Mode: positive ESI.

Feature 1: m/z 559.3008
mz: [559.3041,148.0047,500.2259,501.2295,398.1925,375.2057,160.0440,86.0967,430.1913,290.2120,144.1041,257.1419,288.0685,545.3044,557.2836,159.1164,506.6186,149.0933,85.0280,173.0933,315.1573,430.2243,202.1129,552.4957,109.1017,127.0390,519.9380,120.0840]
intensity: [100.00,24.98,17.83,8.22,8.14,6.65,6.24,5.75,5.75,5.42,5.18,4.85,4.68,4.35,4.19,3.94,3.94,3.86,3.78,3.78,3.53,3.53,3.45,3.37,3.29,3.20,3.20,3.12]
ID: Precursor loses C3H9N to 500.2259. By mass alone: 109.1017 C8H13+, 86.0967 C5H12N+. No confident formula. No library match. Observed at 4.8 min.

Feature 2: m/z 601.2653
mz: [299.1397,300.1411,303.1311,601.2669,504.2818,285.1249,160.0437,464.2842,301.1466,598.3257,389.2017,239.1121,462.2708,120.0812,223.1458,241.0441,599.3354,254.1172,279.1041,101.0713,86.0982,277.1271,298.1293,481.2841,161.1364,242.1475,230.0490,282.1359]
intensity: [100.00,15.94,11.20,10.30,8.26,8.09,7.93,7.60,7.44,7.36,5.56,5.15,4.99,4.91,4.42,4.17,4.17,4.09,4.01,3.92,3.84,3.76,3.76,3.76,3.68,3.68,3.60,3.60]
ion: [null,null,null,"C33H37N4O7+ (precursor)",null,null,null,null,null,null,null,null,null,"C8H10N+",null,"C9H9N2O6+",null,"C16H16NO2+",null,null,null,null,null,null,null,null,null,null]
ID: Tentative composition C33H37N4O7+. Likely class: Tetrapyrroles and derivatives. Observed at 4.6 min.

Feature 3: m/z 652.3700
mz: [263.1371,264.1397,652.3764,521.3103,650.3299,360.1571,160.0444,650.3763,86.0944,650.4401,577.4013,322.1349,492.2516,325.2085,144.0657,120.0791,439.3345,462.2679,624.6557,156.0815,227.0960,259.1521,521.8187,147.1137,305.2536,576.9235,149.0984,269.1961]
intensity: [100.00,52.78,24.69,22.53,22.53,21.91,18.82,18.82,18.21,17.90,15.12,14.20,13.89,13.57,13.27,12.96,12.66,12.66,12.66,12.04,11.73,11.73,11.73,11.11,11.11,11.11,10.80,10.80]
ion: [null,"C18H18NO+","C35H50N5O7+ (precursor)","C30H41N4O4+",null,null,null,null,null,null,null,null,null,null,"C6H10NO3+","C8H10N+",null,null,null,"C11H10N+","C5H15N4O6+","C13H23O5+",null,"C6H15N2O2+","C14H33N4O3+",null,null,"C13H25N4O2+"]
ID: Tentative composition C35H50N5O7+. Another ion of the same compound would help confirm this. Observed at 4.8 min.

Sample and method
Sample origin: Mus musculus
Instrument: maXis
Preparation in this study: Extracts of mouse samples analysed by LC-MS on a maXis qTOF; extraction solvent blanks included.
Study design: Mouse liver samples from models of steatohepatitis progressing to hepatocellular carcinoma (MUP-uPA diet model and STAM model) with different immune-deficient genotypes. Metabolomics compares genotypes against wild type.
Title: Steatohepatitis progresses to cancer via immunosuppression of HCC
Keywords: HCC, NAFLD, NASH
